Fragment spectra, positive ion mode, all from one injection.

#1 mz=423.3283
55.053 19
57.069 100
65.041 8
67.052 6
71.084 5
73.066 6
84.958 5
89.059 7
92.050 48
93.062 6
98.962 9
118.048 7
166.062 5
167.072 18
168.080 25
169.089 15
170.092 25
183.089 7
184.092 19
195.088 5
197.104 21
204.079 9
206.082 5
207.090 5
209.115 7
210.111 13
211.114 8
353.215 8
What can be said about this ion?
Ion formula probably C22H47O7+. This ion alone may not settle the call. tR 144 s.
Peaks:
209.115 = C12H17O3+
89.059 = C4H9O2+
73.066 = C4H9O+
57.069 = C4H9+
55.053 = C4H7+

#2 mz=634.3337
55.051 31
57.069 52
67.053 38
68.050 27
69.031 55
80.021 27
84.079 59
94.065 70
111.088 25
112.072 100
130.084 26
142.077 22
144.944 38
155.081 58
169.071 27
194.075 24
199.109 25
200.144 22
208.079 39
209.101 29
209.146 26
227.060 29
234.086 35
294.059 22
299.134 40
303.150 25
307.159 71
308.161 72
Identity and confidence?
Fragments with one fitting formula: 94.065 C6H8N+, 84.079 C5H10N+, 68.050 C4H6N+, 57.069 C4H9+. Often a marker: 84.079 (lysine or pipecolate immonium); isomers are possible. No confident formula. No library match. tR 141 s.

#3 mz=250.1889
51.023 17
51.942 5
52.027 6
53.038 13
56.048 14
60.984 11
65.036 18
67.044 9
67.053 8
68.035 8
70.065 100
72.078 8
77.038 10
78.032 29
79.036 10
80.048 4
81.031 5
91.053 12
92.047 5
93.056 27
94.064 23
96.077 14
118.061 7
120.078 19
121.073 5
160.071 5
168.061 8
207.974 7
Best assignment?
Fragments with one fitting formula: 70.065 C4H8N+, 56.048 C3H6N+. Often a marker: 70.065 (proline immonium); isomers are possible. Ranked ion formulas (unconfirmed): C14H24N3O+ 0.09. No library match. tR 49 s.

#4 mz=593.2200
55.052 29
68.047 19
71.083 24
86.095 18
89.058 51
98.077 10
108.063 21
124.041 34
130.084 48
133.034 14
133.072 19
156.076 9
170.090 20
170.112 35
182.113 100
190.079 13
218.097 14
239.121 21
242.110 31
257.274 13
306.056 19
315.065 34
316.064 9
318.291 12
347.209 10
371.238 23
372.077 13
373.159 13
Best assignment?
Fragments with one fitting formula: 89.058 C4H9O2+, 86.095 C5H12N+. Often a marker: 89.058 (polyethylene glycol unit), 86.095 (leucine or isoleucine immonium); isomers are possible. Ranked ion formulas (unconfirmed): C27H37N4O9S+ 0.12. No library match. tR 138 s.

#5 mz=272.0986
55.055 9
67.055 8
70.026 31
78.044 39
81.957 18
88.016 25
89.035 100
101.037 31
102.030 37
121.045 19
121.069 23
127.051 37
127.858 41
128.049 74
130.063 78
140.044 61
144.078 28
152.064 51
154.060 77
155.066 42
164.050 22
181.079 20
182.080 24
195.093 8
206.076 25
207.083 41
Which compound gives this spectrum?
Fragments with one fitting formula: 67.055 C5H7+, 55.055 C4H7+. No confident formula. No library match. tR 63 s.

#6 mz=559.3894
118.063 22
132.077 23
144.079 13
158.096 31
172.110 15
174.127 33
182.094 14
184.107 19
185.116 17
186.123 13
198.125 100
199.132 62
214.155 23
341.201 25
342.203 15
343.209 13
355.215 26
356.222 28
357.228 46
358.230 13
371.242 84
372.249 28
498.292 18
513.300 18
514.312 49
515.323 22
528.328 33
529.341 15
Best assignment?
No confident formula. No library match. tR 181 s.

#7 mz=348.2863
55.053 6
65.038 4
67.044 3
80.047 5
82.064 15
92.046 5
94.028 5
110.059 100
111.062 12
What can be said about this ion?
Ion formula probably C22H38NO2+. tR 206 s.
Peaks:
110.059 = C6H8NO+
94.028 = C5H4NO+
82.064 = C5H8N+
65.038 = C5H5+
55.053 = C4H7+

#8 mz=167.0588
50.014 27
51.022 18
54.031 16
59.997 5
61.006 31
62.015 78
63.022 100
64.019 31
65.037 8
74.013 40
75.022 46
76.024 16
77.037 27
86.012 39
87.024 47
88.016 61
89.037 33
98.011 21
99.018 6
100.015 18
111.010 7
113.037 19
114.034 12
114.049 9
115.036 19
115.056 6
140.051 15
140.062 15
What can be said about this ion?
Ion formula probably C11H7N2+. This ion alone may not settle the call. tR 94 s.
Peaks:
89.037 = C7H5+ (loss of C4H2N2)
64.019 = C4H2N+
63.022 = C5H3+
51.022 = C4H3+

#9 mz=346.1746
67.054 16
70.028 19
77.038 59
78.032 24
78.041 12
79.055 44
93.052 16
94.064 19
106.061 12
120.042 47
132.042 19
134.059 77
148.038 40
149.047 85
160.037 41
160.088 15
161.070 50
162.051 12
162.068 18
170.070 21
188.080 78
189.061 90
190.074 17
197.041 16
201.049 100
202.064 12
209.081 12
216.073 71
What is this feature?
C18H24N3O4+; most likely C18H23N3O4 as [M+H]+. No structure assigned. tR 105 s.
Peaks:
209.081 = C11H13O4+
202.064 = C15H8N+
188.080 = C10H10N3O+
170.070 = C10H8N3+
162.051 = C4H8N3O4+
161.070 = C9H9N2O+
160.037 = C9H6NO2+
148.038 = C8H6NO2+
134.059 = C8H8NO+
94.064 = C6H8N+
79.055 = C6H7+
78.032 = C5H4N+
77.038 = C6H5+
70.028 = C3H4NO+
67.054 = C5H7+

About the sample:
Organism or sample type: Antarctic bacteria
Mass spectrometer: Agilent QTOF
Medium: M2
Title: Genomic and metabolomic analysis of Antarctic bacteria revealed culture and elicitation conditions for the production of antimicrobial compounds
Keywords: Metabolome, Antarctic, Bacteria
Repository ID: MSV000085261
